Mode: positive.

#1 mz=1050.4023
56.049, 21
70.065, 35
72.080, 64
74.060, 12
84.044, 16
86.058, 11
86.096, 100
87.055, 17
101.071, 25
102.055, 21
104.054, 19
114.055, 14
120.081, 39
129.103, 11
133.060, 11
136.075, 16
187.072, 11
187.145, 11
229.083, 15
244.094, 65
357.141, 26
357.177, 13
Low-mass fragments fit 129.103 C6H13N2O+, 120.081 C8H10N+, 114.055 C5H8NO2+, 102.055 C4H8NO2+, 101.071 C4H9N2O+, 87.055 C3H7N2O+, 86.096 C5H12N+, 84.044 C4H6NO+, 74.060 C3H8NO+, 72.080 C4H10N+, 70.065 C4H8N+, 56.049 C3H6N+. Often a marker: 120.081 (phenylalanine immonium), 86.096 (leucine or isoleucine immonium), 84.044 (glutamate or glutamine fragment); isomers are possible. Retention 784 s.

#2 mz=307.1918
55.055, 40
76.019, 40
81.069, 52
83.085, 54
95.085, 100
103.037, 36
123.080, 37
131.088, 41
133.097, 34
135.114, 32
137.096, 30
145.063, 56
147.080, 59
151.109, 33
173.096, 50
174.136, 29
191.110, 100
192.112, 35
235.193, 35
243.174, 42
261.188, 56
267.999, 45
Composition C18H27O4+; not identified further. Much of the strong signal is not assigned to this ion. Retention 816 s.

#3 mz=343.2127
55.055, 14 = C4H7+
67.055, 8
81.069, 13 = C6H9+
83.089, 7
95.083, 29
109.100, 7
123.080, 15 = C8H11O+
131.084, 7
133.101, 10 = C10H13+
135.079, 17
140.083, 8
145.101, 9 = C11H13+
149.096, 16 = C10H13O+
167.104, 8
209.152, 7
225.164, 11 = C17H21+
243.175, 23 = C17H23O+
261.186, 100 = C17H25O2+ (loss of CH6O4)
262.189, 14
271.168, 7
279.193, 19
289.181, 12 = C18H25O3+ (loss of 3 H2O)
Likely formula C18H30O6 ([M+H]+, ion C18H31O6+). Retention 817 s.

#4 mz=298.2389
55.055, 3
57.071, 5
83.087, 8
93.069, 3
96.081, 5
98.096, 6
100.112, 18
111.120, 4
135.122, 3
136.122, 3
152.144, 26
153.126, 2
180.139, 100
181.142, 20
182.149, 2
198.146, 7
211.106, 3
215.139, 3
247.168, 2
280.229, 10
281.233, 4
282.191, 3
Low-mass fragments fit 152.144 C10H18N+, 100.112 C6H14N+, 98.096 C6H12N+, 96.081 C6H10N+. Retention 844 s.

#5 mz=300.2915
55.053, 6
56.049, 11 = C3H6N+
57.069, 5
67.055, 6 = C5H7+
69.068, 7
71.084, 11
72.045, 5 = C3H6NO+
81.072, 7
83.085, 9 = C6H11+
86.058, 11
93.069, 7 = C7H9+
95.086, 8 = C7H11+
97.099, 11
107.083, 6
109.103, 15
128.116, 5
135.120, 5
252.270, 21
264.267, 19 = C18H34N+ (loss of 2 H2O)
265.275, 7
282.279, 100 = C18H36NO+ (loss of H2O)
283.286, 16
Likely formula C18H37NO2 ([M+H]+, ion C18H38NO2+). Retention 875 s.

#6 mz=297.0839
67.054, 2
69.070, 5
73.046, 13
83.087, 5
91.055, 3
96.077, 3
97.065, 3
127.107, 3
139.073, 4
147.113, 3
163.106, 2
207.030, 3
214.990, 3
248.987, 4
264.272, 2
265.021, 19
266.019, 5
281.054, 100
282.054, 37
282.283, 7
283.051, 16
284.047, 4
Reads as siloxane background ion. Retention 878 s.

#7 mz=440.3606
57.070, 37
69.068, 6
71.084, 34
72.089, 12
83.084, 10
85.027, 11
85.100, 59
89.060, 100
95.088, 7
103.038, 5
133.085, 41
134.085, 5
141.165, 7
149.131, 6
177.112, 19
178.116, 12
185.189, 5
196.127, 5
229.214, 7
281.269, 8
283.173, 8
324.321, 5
Low-mass fragments fit 141.165 C10H21+, 103.038 C4H7O3+, 89.060 C4H9O2+, 85.100 C6H13+, 57.070 C4H9+. Often a marker: 89.060 (polyethylene glycol unit); isomers are possible. Retention 900 s.

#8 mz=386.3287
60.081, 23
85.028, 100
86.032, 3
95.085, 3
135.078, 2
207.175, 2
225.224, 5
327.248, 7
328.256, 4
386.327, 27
Ranked ion formulas (unconfirmed): C22H44NO4+, score 0.79. The first would be C22H43NO4 as [M+H]+. Assuming C22H44NO4+: fragment formulas: 85.028 C4H5O2+, 60.081 C3H10N+. Retention 902 s.

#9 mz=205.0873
57.070, 17 = C4H9+
65.039, 3
81.067, 2
93.035, 4
121.028, 6 = C7H5O2+ (loss of C5H8O)
149.024, 100 = C8H5O3+ (loss of C4H8)
150.026, 12
[M+H-H2O]+ of C12H14O4, probably Monobutyl phthalate, CCCCOC(=O)c1ccccc1C(=O)O. Likely class: Benzene and substituted derivatives. Retention 913 s.
Possible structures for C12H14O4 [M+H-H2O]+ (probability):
- Monobutyl phthalate, CCCCOC(=O)c1ccccc1C(=O)O (0.81)
- none of these (0.19)

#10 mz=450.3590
55.052, 17
60.080, 44 = C3H10N+
67.053, 10 = C5H7+
71.085, 6 = C5H11+
81.069, 12
83.086, 6 = C6H11+
85.028, 80 = C4H5O2+
85.102, 8 = C6H13+
86.033, 9
89.059, 7
95.085, 33 = C7H11+
107.086, 9 = C8H11+
109.100, 7 = C8H13+
121.099, 5
123.115, 8
124.119, 4
133.085, 6
144.103, 4 = C7H14NO2+
145.101, 4 = C11H13+
162.132, 4
187.148, 7 = C14H19+
450.359, 100 = C27H48NO4+ (precursor)
Ion formula probably C27H48NO4+. This scan alone may not settle the call. Retention 917 s.

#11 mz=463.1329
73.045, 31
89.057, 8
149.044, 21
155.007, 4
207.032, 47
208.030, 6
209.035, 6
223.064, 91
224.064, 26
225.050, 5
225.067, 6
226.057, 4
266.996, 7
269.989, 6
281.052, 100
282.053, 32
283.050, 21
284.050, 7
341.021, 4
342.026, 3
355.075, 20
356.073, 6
Reads as siloxane background ion. Retention 945 s.

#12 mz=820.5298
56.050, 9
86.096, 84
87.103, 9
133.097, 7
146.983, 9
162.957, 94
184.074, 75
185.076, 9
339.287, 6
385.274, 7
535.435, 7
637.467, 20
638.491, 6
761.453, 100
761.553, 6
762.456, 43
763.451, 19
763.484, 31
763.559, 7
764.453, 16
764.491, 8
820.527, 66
Neutral losses: C3H9N to 761.453. Low-mass fragments fit 133.097 C5H13N2O2+, 86.096 C5H12N+, 56.050 C3H6N+. Retention 1003 s.

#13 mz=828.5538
86.095, 62
87.099, 8
95.089, 7
146.982, 76 = C2H5NaO4P+
162.956, 6
184.074, 100
185.076, 7
186.075, 8
191.178, 10
209.005, 7
623.499, 13
625.507, 11
645.484, 96
646.497, 59
647.503, 79
648.504, 24
769.476, 69 = C43H71NaO8P+ (loss of C3H9N)
770.477, 52
771.493, 65 = C43H73NaO8P+ (loss of C3H7N)
772.489, 23 = C42H72NNaO8P+ (loss of C4H8)
786.450, 6
828.549, 50 = C46H80NNaO8P+ (precursor)
Ion formula probably C46H80NNaO8P+. Likely class: Glycerophospholipids. Retention 1062 s.

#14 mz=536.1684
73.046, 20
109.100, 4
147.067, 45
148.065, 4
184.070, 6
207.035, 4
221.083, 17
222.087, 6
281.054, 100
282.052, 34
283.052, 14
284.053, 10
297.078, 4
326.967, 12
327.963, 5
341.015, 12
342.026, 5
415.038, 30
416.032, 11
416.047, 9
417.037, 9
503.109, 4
Reads as siloxane background ion. Retention 1135 s.

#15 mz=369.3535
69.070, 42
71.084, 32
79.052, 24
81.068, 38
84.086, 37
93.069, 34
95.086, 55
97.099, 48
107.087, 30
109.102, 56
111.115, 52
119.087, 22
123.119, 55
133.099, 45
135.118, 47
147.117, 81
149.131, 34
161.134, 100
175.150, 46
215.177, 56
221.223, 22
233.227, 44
Low-mass fragments fit 147.117 C11H15+, 95.086 C7H11+, 69.070 C5H9+. Retention 1317 s.

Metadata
Source: Homo sapiens
Acquired on: 6545 Q-TOF LC/MS
Material: lung cancer cell lysate
Strain: A549
Data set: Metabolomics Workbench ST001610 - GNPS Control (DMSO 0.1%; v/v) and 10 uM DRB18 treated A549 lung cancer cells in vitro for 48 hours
